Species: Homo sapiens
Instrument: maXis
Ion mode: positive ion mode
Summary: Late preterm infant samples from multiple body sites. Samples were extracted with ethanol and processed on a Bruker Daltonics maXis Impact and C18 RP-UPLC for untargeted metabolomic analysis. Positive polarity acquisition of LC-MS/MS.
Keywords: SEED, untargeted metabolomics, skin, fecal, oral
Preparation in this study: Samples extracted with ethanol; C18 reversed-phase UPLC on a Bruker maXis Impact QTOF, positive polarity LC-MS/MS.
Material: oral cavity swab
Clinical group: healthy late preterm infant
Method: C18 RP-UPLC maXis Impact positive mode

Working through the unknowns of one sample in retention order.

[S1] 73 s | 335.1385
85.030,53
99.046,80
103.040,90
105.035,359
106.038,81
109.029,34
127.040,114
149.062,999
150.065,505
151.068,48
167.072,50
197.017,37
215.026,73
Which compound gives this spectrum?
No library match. No formula scored well. Fragments with one fitting formula: 99.046 C5H7O2+, 85.030 C4H5O2+.

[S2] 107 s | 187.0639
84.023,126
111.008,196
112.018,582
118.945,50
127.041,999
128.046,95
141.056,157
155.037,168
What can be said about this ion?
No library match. No formula scored well. Neutral losses: CH4O to 155.037, C2H4O2 to 127.041.

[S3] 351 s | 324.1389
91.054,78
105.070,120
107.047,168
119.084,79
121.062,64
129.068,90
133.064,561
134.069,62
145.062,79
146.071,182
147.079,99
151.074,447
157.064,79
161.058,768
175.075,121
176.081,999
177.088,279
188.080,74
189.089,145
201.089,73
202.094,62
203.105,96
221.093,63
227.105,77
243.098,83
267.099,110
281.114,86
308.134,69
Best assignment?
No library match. Ranked ion formulas (unconfirmed): C15H22N3O3S+, score 0.10.

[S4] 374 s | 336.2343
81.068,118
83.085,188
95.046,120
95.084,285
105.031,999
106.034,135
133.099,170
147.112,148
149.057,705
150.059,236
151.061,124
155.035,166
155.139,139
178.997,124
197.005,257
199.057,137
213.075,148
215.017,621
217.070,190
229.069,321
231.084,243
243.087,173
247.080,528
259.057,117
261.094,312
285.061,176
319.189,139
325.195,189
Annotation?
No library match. No formula scored well. Fragments with one fitting formula: 147.112 C6H15N2O2+, 83.085 C6H11+.

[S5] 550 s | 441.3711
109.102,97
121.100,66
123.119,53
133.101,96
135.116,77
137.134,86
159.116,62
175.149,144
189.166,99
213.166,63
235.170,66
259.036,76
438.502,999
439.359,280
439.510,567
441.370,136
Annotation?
Ion formula probably C30H49O2+. A better scan would help confirm this. Much of the strong signal is not assigned to this ion.
